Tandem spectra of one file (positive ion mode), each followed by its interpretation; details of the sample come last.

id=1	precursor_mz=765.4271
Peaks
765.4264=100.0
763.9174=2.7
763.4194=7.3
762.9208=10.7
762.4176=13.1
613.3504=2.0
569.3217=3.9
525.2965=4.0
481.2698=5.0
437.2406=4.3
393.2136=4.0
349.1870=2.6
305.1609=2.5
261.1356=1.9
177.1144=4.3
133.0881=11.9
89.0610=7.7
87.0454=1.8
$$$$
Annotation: Low-mass fragments fit 89.0610 C4H9O2+, 87.0454 C4H7O2+. Often a marker: 89.0610 (polyethylene glycol unit); isomers are possible. Retention time: 4.5 min.

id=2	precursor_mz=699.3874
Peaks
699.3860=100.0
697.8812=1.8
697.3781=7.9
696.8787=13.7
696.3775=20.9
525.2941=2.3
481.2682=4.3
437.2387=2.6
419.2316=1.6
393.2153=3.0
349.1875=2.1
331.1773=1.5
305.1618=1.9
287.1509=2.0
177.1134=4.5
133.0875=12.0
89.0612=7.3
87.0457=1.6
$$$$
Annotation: Low-mass fragments fit 89.0612 C4H9O2+, 87.0457 C4H7O2+. Often a marker: 89.0612 (polyethylene glycol unit); isomers are possible. Retention time: 4.4 min.

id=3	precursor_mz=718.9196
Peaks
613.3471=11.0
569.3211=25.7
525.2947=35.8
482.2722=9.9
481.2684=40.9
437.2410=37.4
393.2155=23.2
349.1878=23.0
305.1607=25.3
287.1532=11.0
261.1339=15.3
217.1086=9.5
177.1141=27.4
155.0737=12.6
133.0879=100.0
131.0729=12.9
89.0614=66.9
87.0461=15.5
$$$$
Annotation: Low-mass fragments fit 89.0614 C4H9O2+. Often a marker: 89.0614 (polyethylene glycol unit); isomers are possible. Retention time: 4.5 min.

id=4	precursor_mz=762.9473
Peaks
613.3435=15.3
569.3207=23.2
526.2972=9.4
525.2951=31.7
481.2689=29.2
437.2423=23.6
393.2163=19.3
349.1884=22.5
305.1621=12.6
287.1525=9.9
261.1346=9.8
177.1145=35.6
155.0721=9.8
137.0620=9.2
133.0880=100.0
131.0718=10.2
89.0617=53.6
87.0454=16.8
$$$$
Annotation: Low-mass fragments fit 87.0454 C4H7O2+. Retention time: 4.6 min.

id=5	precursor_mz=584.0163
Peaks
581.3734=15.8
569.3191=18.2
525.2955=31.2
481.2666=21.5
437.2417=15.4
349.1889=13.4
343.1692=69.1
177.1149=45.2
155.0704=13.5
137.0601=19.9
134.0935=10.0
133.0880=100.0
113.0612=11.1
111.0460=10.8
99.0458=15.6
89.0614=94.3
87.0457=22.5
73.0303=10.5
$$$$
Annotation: Low-mass fragments fit 113.0612 C6H9O2+, 99.0458 C5H7O2+, 89.0614 C4H9O2+, 87.0457 C4H7O2+. Often a marker: 89.0614 (polyethylene glycol unit); isomers are possible. Retention time: 4.7 min.

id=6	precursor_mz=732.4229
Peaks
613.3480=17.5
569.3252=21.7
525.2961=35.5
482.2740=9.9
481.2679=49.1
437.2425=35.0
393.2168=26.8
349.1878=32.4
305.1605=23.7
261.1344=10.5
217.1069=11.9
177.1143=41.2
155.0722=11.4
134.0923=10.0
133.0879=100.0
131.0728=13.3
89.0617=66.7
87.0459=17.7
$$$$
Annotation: No confident match or formula. Retention time: 4.5 min.

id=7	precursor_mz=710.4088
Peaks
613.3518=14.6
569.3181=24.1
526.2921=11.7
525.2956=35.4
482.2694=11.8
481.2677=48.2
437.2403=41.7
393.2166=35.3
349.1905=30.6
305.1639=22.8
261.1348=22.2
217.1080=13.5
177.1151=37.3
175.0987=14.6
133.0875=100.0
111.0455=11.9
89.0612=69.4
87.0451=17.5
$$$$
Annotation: Low-mass fragments fit 111.0455 C6H7O2+, 89.0612 C4H9O2+, 87.0451 C4H7O2+. Often a marker: 89.0612 (polyethylene glycol unit); isomers are possible. Candidate ion formulas, none certain: C37H60NO12+ (97% of fragment height). Retention time: 4.5 min.

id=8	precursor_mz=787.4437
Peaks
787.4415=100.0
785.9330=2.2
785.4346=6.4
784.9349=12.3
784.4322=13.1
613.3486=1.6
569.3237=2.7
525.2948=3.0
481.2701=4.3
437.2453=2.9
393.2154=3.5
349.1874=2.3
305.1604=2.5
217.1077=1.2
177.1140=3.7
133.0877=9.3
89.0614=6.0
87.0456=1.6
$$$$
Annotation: Low-mass fragments fit 89.0614 C4H9O2+, 87.0456 C4H7O2+. Often a marker: 89.0614 (polyethylene glycol unit); isomers are possible. Retention time: 4.6 min.

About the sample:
Organism: Homo sapiens
Acquired on: maXis
Preparation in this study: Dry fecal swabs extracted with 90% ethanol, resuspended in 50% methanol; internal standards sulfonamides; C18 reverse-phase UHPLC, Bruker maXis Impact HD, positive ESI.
This injection: method: C18 RP-UHPLC, positive ESI, Bruker maXis Impact HD; material: feces (swab extract); extract: 90% ethanol, resuspended in 50% methanol
Dataset: feeding study
